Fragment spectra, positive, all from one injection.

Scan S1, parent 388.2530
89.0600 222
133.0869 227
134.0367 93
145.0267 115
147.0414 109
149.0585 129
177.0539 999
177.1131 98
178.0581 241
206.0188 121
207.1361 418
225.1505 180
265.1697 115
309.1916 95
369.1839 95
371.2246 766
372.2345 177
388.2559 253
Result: Best ion formula, uncertain: C16H38NO9+. This ion alone may not settle the call. Confidence 0.89. Observed at 107 s.
Annotated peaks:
388.2559: C16H38NO9+ (precursor)
371.2246: C16H35O9+
309.1916: C14H29O7+
207.1361: C13H19O2+
177.1131: C8H17O4+
177.0539: C10H9O3+
149.0585: C9H9O2+
145.0267: C9H5O2+
133.0869: C6H13O3+
89.0600: C4H9O2+

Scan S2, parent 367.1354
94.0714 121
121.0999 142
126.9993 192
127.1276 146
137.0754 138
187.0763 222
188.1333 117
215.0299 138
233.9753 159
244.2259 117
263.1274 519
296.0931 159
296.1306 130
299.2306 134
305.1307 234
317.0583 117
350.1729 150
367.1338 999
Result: Ion formula C16H24NaO8+; adduct and structure open. A better scan would help confirm this. Much of the strong signal is not assigned to this ion. Observed at 106 s.

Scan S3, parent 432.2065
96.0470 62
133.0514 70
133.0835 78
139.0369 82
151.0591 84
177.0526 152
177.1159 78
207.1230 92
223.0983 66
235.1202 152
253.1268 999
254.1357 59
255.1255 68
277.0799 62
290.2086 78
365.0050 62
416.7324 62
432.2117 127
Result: Ion C16H34NO12+, likely [M+NH4]+ of C16H30O12; structure open. A better scan would help confirm this. Confidence 0.83. Observed at 81 s.
Annotated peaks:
253.1268: C10H21O7+
207.1230: C9H19O5+
177.0526: C10H9O3+
151.0591: C5H11O5+
139.0369: C7H7O3+

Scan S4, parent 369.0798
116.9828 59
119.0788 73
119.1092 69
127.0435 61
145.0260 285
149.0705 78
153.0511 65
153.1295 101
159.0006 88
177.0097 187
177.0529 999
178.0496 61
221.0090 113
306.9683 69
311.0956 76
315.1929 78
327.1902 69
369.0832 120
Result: Ion C16H17O10+, likely [M+H]+ of C16H16O10; structure open. A better scan would help confirm this. Confidence 0.75. Observed at 93 s.
Annotated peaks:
369.0832: C16H17O10+ (precursor)
177.0529: C10H9O3+
116.9828: C3HO5+

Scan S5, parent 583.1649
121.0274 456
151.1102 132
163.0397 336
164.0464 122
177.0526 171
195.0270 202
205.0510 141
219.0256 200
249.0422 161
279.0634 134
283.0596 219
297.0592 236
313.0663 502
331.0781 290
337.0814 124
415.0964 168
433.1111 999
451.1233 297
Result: Best ion formula, uncertain: C26H31O15+. Confidence 0.84. Observed at 106 s.
Annotated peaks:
451.1233: C21H23O11+
433.1111: C21H21O10+
331.0781: C17H15O7+
297.0592: C13H13O8+
283.0596: C16H11O5+
279.0634: C17H11O4+
249.0422: C5H13O11+
195.0270: C9H7O5+
177.0526: C10H9O3+
163.0397: C9H7O3+
151.1102: C10H15O+
121.0274: C7H5O2+

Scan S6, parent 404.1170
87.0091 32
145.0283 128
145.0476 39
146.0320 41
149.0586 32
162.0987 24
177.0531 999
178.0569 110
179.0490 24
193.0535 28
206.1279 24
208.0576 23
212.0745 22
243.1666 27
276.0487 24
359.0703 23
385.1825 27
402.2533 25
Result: [M+NH4]+ of C16H18O11, probably O-Feruloylgalactaric acid, COc1cc(C=CC(=O)OC(C(=O)O)C(O)C(O)C(O)C(=O)O)ccc1O. Confidence 0.78. Observed at 83 s.
Structure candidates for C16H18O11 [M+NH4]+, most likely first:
O-Feruloylgalactaric acid, COc1cc(C=CC(=O)OC(C(=O)O)C(O)C(O)C(O)C(=O)O)ccc1O 0.78
not listed 0.22
Annotated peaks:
177.0531: C10H9O3+ feruloyl acylium
145.0283: C9H5O2+

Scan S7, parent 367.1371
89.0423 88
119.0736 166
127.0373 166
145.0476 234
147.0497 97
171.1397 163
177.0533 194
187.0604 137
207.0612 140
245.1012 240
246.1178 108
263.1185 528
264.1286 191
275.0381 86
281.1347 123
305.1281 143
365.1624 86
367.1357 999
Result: Best ion formula, uncertain: C16H24NaO8+. A better scan would help confirm this. Observed at 102 s.

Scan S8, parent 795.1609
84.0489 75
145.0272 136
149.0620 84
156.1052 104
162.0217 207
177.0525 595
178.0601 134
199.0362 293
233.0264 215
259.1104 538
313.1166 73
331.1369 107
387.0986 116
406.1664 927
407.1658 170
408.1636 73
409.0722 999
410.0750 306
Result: Tentatively O-Feruloylgalactaric acid, COc1cc(C=CC(=O)OC(C(=O)O)C(O)C(O)C(O)C(=O)O)ccc1O (C16H18O11, [2M+Na]+). This ion alone may not settle the call. Confidence 0.63. Observed at 101 s.
Annotated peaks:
313.1166: C20H18NaO2+
199.0362: C10H8NaO3+
145.0272: C9H5O2+

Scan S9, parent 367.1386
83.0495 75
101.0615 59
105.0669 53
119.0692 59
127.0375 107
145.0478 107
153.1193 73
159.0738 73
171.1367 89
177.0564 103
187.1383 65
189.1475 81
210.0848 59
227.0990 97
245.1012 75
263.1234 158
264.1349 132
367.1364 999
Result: Best ion formula, uncertain: C16H24NaO8+. A better scan would help confirm this. Confidence 0.62. Observed at 103 s.
Annotated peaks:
367.1364: C16H24NaO8+ (precursor)
263.1234: C13H20NaO4+
245.1012: C11H17O6+
189.1475: C10H21O3+
171.1367: C10H19O2+
119.0692: C5H11O3+
83.0495: C5H7O+

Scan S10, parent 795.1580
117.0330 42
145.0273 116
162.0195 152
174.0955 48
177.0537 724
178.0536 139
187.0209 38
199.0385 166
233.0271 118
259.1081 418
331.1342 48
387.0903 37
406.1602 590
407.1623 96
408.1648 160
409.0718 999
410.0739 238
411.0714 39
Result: [2M+Na]+ of C16H18O11, probably O-Feruloylgalactaric acid, COc1cc(C=CC(=O)OC(C(=O)O)C(O)C(O)C(O)C(=O)O)ccc1O. This ion alone may not settle the call. Confidence 0.79. Observed at 99 s.
Annotated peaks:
259.1081: C17H16NaO+
199.0385: C12H7O3+
177.0537: C10H9O3+ feruloyl acylium
145.0273: C9H5O2+
117.0330: C8H5O+

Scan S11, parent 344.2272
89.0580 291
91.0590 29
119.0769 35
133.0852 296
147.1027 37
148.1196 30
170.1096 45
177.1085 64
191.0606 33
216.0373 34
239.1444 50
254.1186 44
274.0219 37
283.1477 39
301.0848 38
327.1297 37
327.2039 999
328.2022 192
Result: Ion formula C14H34NO8+; adduct and structure open. A better scan would help confirm this. Observed at 99 s.

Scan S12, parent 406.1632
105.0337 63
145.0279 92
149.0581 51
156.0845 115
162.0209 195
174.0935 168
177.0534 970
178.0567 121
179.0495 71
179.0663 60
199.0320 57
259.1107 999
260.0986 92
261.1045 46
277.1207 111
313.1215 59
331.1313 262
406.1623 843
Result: Best ion formula, uncertain: C24H24NO5+. A better scan would help confirm this. Confidence 0.90. Observed at 95 s.
Annotated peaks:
406.1623: C24H24NO5+ (precursor)
331.1313: C22H19O3+
313.1215: C22H17O2+
277.1207: C19H17O2+
259.1107: C19H15O+
179.0495: C13H7O+
177.0534: C10H9O3+
149.0581: C9H9O2+
145.0279: C9H5O2+
105.0337: C7H5O+

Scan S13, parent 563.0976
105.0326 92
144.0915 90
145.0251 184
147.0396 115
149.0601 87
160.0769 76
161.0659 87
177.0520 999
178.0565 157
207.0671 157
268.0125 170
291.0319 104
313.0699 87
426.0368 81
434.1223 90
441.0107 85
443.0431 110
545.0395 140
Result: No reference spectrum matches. No confident formula. Observed at 92 s.

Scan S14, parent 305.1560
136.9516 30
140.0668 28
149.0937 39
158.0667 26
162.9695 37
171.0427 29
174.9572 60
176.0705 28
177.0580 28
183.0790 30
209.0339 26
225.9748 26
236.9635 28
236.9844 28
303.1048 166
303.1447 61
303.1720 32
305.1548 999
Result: Ion formula C12H26NaO7+; adduct and structure open. This ion alone may not settle the call. Observed at 90 s.

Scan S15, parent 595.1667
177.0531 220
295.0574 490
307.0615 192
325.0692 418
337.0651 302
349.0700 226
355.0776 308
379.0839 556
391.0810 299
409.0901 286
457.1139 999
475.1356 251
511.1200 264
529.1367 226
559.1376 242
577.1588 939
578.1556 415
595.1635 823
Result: Ion formula C27H31O15+; adduct and structure open. Confidence 1.00. Observed at 95 s.
Annotated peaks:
595.1635: C27H31O15+ (precursor)
559.1376: C27H27O13+
529.1367: C26H25O12+
511.1200: C26H23O11+
379.0839: C14H19O12+
355.0776: C19H15O7+
325.0692: C18H13O6+
307.0615: C18H11O5+
295.0574: C17H11O5+
177.0531: C10H9O3+

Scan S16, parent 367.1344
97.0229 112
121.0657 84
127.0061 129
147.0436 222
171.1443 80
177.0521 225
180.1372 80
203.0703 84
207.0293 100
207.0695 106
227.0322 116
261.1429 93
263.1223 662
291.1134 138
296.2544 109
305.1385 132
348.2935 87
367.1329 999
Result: Ion formula C16H24NaO8+; adduct and structure open. A better scan would help confirm this. Observed at 107 s.

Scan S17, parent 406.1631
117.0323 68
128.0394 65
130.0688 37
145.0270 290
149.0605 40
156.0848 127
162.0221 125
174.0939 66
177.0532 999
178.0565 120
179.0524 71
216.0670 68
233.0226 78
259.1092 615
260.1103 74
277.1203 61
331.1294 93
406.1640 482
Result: Ion formula C24H24NO5+; adduct and structure open. A better scan would help confirm this. Confidence 0.90. Observed at 94 s.
Annotated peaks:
406.1640: C24H24NO5+ (precursor)
331.1294: C22H19O3+
277.1203: C19H17O2+
259.1092: C19H15O+
177.0532: C10H9O3+
145.0270: C9H5O2+
117.0323: C8H5O+

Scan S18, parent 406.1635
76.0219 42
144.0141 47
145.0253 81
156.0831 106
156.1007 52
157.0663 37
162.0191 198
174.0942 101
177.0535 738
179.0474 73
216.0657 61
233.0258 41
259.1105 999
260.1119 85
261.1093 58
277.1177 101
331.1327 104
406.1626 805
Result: Best ion formula, uncertain: C24H24NO5+. A better scan would help confirm this. Confidence 0.82. Observed at 96 s.
Annotated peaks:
406.1626: C24H24NO5+ (precursor)
331.1327: C22H19O3+
261.1093: C15H17O4+
259.1105: C19H15O+
216.0657: C12H10NO3+
179.0474: C13H7O+
177.0535: C10H9O3+
156.1007: C8H14NO2+

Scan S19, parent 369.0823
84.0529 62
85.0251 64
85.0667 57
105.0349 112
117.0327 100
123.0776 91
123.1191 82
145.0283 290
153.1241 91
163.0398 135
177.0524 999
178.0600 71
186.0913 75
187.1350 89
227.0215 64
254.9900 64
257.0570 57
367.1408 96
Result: Best ion formula, uncertain: C16H17O10+. A better scan would help confirm this. Confidence 0.80. Observed at 85 s.
Annotated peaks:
177.0524: C10H9O3+
163.0398: C9H7O3+
145.0283: C9H5O2+
117.0327: C8H5O+

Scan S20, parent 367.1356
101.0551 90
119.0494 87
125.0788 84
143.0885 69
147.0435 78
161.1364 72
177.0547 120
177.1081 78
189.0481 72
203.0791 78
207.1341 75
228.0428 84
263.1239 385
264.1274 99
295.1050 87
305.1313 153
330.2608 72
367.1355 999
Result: Best ion formula, uncertain: C16H24NaO8+. A better scan would help confirm this. Observed at 108 s.

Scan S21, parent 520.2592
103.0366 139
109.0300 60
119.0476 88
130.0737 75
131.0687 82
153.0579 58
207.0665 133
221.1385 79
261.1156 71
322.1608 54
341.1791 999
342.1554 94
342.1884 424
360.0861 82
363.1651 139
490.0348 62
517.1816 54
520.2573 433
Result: Best ion formula, uncertain: C20H42NO14+. A better scan would help confirm this. Confidence 0.73. Observed at 95 s.
Annotated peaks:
520.2573: C20H42NO14+ (precursor)
342.1884: C17H28NO6+
341.1791: C14H29O9+
221.1385: C10H21O5+
131.0687: C6H11O3+
119.0476: C8H7O+

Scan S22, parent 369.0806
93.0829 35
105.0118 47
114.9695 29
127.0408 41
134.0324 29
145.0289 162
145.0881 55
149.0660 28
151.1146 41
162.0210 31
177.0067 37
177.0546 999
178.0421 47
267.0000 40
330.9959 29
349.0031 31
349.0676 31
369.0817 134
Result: Best ion formula, uncertain: C16H17O10+. Confidence 0.53. Observed at 91 s.
Structure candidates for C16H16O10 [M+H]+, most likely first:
COc1cc(C=CC(=O)OC(=O)CC(O)(CC(=O)O)C(=O)O)ccc1O 0.10
not listed 0.90
Annotated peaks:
369.0817: C16H17O10+ (precursor)
177.0546: C10H9O3+
145.0289: C9H5O2+

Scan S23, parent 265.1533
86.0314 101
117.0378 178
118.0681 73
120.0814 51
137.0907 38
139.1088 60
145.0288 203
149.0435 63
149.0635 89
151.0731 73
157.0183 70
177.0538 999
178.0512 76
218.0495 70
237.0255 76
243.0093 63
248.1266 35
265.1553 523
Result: [M+H]+ of C14H20N2O3, probably Feruloylputrescine, COc1cc(C=CC(=O)NCCCCN)ccc1O. A better scan would help confirm this. Confidence 0.72. Observed at 88 s.
Structure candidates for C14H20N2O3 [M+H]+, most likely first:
Feruloylputrescine, COc1cc(C=CC(=O)NCCCCN)ccc1O 0.72
COc1ccc(C=CC(=O)NCCCCN)cc1O 0.06
not listed 0.22
Annotated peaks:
265.1553: C14H21N2O3+ (precursor)
177.0538: C10H9O3+ feruloyl acylium
145.0288: C9H5O2+
120.0814: C8H10N+

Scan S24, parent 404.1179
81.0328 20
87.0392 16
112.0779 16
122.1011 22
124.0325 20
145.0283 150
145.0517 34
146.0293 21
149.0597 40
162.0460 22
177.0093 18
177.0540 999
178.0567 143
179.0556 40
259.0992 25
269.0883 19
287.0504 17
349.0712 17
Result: [M+NH4]+ of C16H18O11, probably O-Feruloylgalactaric acid, COc1cc(C=CC(=O)OC(C(=O)O)C(O)C(O)C(O)C(=O)O)ccc1O. Confidence 0.79. Observed at 86 s.
Structure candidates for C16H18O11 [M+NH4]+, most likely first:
O-Feruloylgalactaric acid, COc1cc(C=CC(=O)OC(C(=O)O)C(O)C(O)C(O)C(=O)O)ccc1O 0.79
not listed 0.21
Annotated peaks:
177.0540: C10H9O3+ feruloyl acylium
145.0283: C9H5O2+

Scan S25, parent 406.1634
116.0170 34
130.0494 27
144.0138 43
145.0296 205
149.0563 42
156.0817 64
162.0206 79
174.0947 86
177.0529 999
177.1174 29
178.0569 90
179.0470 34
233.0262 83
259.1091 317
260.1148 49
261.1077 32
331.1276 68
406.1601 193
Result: Ion formula C24H24NO5+; adduct and structure open. A better scan would help confirm this. Confidence 0.91. Observed at 93 s.
Annotated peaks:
406.1601: C24H24NO5+ (precursor)
259.1091: C19H15O+
177.0529: C10H9O3+
156.0817: C11H10N+

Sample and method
Organism: Citrus sinensis
MS platform: maXis 4G
Extract: ethanol (100%)
Material: leaf
Study: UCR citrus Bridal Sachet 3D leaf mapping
